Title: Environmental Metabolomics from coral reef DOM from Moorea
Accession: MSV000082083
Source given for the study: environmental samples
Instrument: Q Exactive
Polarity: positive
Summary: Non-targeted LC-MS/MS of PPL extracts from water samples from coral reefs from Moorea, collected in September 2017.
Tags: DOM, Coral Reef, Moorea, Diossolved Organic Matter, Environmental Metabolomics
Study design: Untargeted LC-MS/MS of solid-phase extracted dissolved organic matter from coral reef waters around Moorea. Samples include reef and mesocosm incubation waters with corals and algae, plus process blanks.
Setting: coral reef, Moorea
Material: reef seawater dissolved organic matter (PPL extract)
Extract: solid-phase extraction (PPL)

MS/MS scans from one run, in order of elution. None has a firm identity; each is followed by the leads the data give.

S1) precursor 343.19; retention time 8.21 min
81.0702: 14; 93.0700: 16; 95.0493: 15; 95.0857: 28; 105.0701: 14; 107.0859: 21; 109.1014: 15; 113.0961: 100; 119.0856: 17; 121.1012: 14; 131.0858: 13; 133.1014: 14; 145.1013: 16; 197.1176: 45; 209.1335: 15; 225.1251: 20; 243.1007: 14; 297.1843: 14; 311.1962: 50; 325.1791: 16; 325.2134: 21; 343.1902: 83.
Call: Small ions: 145.1013 C11H13+, 133.1014 C10H13+, 131.0858 C10H11+, 121.1012 C9H13+, 119.0856 C9H11+, 113.0961 C7H13O+, 109.1014 C8H13+, 107.0859 C8H11+, 105.0701 C8H9+, 95.0857 C7H11+, 95.0493 C6H7O+, 93.0700 C7H9+, 81.0702 C6H9+.

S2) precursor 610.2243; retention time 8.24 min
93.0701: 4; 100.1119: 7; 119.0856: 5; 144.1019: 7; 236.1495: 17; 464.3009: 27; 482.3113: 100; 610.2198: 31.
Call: Small ions: 144.1019 C7H14NO2+, 100.1119 C6H14N+.

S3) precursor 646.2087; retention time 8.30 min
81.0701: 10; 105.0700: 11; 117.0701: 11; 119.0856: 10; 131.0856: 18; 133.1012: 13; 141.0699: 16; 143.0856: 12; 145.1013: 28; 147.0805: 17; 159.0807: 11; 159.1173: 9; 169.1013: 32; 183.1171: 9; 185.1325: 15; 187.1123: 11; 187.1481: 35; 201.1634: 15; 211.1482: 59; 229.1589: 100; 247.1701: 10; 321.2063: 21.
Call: Small ions: 169.1013 C13H13+, 159.1173 C12H15+, 145.1013 C11H13+, 143.0856 C11H11+, 141.0699 C11H9+, 133.1012 C10H13+, 131.0856 C10H11+, 119.0856 C9H11+, 117.0701 C9H9+, 105.0700 C8H9+, 81.0701 C6H9+.

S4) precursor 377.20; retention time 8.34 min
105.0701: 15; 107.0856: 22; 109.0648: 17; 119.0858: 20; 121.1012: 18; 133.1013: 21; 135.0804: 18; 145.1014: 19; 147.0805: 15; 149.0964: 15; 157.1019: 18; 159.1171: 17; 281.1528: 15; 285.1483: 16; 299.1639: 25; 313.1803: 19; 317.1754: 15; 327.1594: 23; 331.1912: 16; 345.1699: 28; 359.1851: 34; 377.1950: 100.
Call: Likely calcium adduct ion: CaC17H36NO3Cl+.

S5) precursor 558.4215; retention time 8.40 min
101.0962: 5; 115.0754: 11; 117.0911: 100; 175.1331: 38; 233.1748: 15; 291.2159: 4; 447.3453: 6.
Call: Small ions: 117.0911 C6H13O2+, 115.0754 C6H11O2+.

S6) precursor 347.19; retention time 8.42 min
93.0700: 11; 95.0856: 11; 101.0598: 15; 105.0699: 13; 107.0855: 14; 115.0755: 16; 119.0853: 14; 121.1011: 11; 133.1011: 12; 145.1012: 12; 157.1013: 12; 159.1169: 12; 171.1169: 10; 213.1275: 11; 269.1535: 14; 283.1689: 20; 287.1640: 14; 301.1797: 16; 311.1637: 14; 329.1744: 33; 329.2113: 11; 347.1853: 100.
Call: Small ions: 171.1169 C13H15+, 159.1169 C12H15+, 157.1013 C12H13+, 145.1012 C11H13+, 133.1011 C10H13+, 121.1011 C9H13+, 119.0853 C9H11+, 115.0755 C6H11O2+, 107.0855 C8H11+, 105.0699 C8H9+, 101.0598 C5H9O2+, 95.0856 C7H11+, 93.0700 C7H9+.

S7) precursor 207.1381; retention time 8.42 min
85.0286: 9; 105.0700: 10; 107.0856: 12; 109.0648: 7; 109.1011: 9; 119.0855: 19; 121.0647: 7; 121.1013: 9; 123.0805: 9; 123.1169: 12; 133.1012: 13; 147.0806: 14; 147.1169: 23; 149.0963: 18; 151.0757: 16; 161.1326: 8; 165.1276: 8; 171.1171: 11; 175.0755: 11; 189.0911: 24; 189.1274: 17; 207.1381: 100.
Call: Small ions: 165.1276 C11H17O+, 161.1326 C12H17+, 151.0757 C9H11O2+, 149.0963 C10H13O+, 147.1169 C11H15+, 133.1012 C10H13+, 123.1169 C9H15+, 123.0805 C8H11O+, 121.1013 C9H13+, 121.0647 C8H9O+, 119.0855 C9H11+, 109.1011 C8H13+, 109.0648 C7H9O+, 107.0856 C8H11+, 105.0700 C8H9+, 85.0286 C4H5O2+.

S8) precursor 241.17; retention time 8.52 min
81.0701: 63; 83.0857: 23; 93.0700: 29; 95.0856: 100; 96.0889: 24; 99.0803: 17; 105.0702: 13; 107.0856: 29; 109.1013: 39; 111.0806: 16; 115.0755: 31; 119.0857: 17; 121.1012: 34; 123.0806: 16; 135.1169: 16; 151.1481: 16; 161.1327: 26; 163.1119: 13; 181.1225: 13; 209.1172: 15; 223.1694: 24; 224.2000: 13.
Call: Small ions: 161.1327 C12H17+, 151.1481 C11H19+, 135.1169 C10H15+, 121.1012 C9H13+, 119.0857 C9H11+, 109.1013 C8H13+, 107.0856 C8H11+, 105.0702 C8H9+, 95.0856 C7H11+, 93.0700 C7H9+, 83.0857 C6H11+, 81.0701 C6H9+.

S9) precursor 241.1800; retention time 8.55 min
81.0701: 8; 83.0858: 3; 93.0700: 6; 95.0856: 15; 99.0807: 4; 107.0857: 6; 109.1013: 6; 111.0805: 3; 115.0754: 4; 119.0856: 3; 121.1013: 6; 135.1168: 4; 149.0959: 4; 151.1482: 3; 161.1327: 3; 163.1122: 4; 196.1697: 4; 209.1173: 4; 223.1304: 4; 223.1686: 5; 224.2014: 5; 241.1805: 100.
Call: Small ions: 151.1482 C11H19+, 135.1168 C10H15+, 121.1013 C9H13+, 115.0754 C6H11O2+, 111.0805 C7H11O+, 109.1013 C8H13+, 107.0857 C8H11+, 99.0807 C6H11O+, 95.0856 C7H11+, 93.0700 C7H9+, 83.0858 C6H11+, 81.0701 C6H9+.

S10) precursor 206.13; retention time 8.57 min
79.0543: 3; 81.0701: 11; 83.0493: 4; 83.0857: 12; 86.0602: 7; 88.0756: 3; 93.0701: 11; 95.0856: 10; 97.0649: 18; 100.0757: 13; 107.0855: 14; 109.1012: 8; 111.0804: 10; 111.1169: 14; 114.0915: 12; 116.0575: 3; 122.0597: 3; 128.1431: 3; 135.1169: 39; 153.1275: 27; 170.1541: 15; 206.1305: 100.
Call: Small ions: 170.1541 C10H20NO+, 153.1275 C10H17O+, 135.1169 C10H15+, 128.1431 C8H18N+, 114.0915 C6H12NO+, 111.1169 C8H15+, 111.0804 C7H11O+, 109.1012 C8H13+, 107.0855 C8H11+, 100.0757 C5H10NO+, 97.0649 C6H9O+, 95.0856 C7H11+, 93.0701 C7H9+, 88.0756 C4H10NO+, 86.0602 C4H8NO+, 83.0857 C6H11+, 83.0493 C5H7O+, 81.0701 C6H9+, 79.0543 C6H7+.

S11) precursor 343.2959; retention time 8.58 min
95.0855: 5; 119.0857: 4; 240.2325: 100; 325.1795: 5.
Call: Not annotated.

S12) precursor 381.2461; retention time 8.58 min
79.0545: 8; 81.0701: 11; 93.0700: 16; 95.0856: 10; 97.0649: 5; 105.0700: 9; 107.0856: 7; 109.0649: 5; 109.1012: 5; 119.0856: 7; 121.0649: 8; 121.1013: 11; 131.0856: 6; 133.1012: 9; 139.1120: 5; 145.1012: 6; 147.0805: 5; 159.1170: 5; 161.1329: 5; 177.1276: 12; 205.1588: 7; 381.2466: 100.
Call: Small ions: 161.1329 C12H17+, 159.1170 C12H15+, 145.1012 C11H13+, 139.1120 C9H15O+, 133.1012 C10H13+, 131.0856 C10H11+, 121.1013 C9H13+, 121.0649 C8H9O+, 119.0856 C9H11+, 109.1012 C8H13+, 109.0649 C7H9O+, 107.0856 C8H11+, 105.0700 C8H9+, 97.0649 C6H9O+, 95.0856 C7H11+, 93.0700 C7H9+, 81.0701 C6H9+, 79.0545 C6H7+.

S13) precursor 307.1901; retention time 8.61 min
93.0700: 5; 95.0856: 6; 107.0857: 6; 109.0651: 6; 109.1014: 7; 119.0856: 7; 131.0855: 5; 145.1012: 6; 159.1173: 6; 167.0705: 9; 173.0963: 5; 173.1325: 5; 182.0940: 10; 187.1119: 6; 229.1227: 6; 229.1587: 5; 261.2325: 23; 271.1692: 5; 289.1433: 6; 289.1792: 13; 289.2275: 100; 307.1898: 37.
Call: Small ions: 173.1325 C13H17+, 159.1173 C12H15+, 145.1012 C11H13+, 131.0855 C10H11+, 119.0856 C9H11+, 109.1014 C8H13+, 109.0651 C7H9O+, 107.0857 C8H11+, 95.0856 C7H11+, 93.0700 C7H9+.

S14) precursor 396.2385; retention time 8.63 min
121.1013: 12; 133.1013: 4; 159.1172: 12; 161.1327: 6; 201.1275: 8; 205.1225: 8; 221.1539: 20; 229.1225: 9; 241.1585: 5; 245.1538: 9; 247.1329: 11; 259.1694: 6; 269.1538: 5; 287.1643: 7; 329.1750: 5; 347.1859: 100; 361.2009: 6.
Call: Small ions: 161.1327 C12H17+, 159.1172 C12H15+, 121.1013 C9H13+.

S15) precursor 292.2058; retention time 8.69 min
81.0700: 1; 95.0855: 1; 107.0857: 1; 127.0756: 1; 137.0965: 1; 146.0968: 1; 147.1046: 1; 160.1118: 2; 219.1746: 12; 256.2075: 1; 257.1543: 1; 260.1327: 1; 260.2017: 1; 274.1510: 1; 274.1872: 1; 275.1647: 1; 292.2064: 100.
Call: Small ions: 160.1118 C11H14N+, 146.0968 C10H12N+.

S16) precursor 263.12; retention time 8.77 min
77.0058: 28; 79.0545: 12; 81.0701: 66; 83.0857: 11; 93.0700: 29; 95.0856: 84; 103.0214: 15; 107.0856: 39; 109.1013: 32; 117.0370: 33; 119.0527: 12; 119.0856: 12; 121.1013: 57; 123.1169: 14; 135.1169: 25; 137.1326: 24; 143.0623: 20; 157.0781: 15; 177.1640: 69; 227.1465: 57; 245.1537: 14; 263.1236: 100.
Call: Small ions: 137.1326 C10H17+, 135.1169 C10H15+, 123.1169 C9H15+, 121.1013 C9H13+, 119.0856 C9H11+, 109.1013 C8H13+, 107.0856 C8H11+, 95.0856 C7H11+, 93.0700 C7H9+, 83.0857 C6H11+, 81.0701 C6H9+, 79.0545 C6H7+.

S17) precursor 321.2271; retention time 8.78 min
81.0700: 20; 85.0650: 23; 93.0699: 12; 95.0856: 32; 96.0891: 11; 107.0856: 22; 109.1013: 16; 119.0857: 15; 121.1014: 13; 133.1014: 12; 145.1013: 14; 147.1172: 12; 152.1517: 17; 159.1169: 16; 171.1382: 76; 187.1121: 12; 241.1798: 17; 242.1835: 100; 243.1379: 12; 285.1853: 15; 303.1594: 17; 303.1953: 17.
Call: Small ions: 171.1382 C10H19O2+, 147.1172 C11H15+, 121.1014 C9H13+, 119.0857 C9H11+, 109.1013 C8H13+, 107.0856 C8H11+, 95.0856 C7H11+, 93.0699 C7H9+, 85.0650 C5H9O+, 81.0700 C6H9+.

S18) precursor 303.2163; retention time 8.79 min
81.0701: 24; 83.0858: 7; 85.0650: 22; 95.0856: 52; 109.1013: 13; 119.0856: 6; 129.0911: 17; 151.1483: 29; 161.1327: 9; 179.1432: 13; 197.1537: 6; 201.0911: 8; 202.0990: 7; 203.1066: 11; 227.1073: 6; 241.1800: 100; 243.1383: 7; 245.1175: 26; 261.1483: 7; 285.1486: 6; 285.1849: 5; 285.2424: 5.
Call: Small ions: 161.1327 C12H17+, 151.1483 C11H19+, 129.0911 C7H13O2+, 109.1013 C8H13+, 95.0856 C7H11+, 85.0650 C5H9O+, 83.0858 C6H11+, 81.0701 C6H9+.

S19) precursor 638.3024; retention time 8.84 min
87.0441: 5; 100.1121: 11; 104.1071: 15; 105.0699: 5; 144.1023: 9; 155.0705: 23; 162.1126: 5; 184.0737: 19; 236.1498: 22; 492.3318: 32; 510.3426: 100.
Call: Small ions: 162.1126 C7H16NO3+, 155.0705 C8H11O3+, 144.1023 C7H14NO2+, 104.1071 C5H14NO+, 100.1121 C6H14N+.

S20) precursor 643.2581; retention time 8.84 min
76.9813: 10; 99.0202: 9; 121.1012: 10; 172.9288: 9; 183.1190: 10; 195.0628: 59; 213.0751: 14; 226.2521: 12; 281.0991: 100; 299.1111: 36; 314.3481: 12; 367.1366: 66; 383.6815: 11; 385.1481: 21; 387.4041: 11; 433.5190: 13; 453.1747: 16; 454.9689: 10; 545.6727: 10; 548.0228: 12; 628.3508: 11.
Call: Small ions: 121.1012 C9H13+.

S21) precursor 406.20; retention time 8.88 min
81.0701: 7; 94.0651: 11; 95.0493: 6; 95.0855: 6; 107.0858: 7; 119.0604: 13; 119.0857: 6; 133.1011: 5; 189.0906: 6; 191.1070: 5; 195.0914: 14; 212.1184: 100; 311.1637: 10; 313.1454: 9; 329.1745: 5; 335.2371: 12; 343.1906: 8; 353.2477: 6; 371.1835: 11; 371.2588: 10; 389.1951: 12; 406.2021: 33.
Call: Small ions: 133.1011 C10H13+, 119.0857 C9H11+, 119.0604 C7H7N2+, 107.0858 C8H11+, 95.0855 C7H11+, 95.0493 C6H7O+, 94.0651 C6H8N+, 81.0701 C6H9+.

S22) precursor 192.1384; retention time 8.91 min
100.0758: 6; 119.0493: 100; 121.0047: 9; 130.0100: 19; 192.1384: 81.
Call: Small ions: 100.0758 C5H10NO+.
